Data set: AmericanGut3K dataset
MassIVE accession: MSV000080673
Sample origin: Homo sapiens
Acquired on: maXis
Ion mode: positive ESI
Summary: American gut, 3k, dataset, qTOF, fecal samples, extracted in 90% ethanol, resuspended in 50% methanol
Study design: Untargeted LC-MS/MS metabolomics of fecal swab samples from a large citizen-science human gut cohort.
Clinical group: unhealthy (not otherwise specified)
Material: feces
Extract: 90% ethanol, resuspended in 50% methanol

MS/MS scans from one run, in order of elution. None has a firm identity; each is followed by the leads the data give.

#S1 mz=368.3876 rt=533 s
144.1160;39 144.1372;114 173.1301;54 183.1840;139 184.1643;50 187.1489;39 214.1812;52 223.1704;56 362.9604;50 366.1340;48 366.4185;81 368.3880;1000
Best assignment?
Ion formula C24H50NO+; adduct and structure open. This scan alone may not settle the call.

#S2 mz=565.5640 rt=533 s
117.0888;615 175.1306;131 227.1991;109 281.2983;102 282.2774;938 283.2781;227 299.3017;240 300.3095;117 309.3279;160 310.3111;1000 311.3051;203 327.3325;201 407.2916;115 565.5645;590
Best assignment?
Ion C36H73N2O2+, likely [M+H]+ of C36H72N2O2; structure open. This scan alone may not settle the call.
Possible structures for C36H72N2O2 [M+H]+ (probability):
- N-[2-(hexadecanoylamino)ethyl]octadecanamide, CCCCCCCCCCCCCCCCCC(=O)NCCNC(=O)CCCCCCCCCCCCCCC: 0.22
- N-[4-(hexadecanoylamino)butyl]hexadecanamide, CCCCCCCCCCCCCCCC(=O)NCCCCNC(=O)CCCCCCCCCCCCCCC: 0.08
- something else: 0.70
Assigned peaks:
- m/z 227.1991 C14H27O2+
- m/z 282.2774 C18H36NO+
- m/z 310.3111 C20H40NO+
- m/z 311.3051 C19H39N2O+
- m/z 565.5645 C36H73N2O2+ precursor

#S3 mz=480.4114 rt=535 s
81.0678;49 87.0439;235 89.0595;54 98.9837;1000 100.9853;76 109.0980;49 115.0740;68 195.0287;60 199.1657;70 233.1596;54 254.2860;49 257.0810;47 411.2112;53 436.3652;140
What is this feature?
By mass alone: 89.0595 C4H9O2+, 87.0439 C4H7O2+.

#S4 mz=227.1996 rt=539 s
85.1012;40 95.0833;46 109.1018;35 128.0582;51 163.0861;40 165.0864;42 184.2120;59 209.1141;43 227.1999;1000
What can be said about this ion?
Ion formula C14H27O2+; adduct and structure open. This scan alone may not settle the call.

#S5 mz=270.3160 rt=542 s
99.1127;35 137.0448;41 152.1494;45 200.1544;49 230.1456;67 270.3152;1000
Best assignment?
Ion formula C18H40N+; adduct and structure open.

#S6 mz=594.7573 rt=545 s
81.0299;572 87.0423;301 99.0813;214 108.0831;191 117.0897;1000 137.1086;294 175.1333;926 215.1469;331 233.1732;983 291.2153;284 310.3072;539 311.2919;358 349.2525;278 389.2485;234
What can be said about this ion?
Unassigned.

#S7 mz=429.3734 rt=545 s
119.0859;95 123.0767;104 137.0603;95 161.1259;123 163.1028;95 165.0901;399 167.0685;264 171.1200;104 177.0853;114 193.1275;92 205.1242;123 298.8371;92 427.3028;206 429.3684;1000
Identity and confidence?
By mass alone: 137.0603 C8H9O2+, 119.0859 C9H11+.

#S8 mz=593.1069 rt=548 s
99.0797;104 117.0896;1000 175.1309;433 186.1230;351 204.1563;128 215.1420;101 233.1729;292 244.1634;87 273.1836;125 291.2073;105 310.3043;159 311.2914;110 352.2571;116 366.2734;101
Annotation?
No confident match or formula.
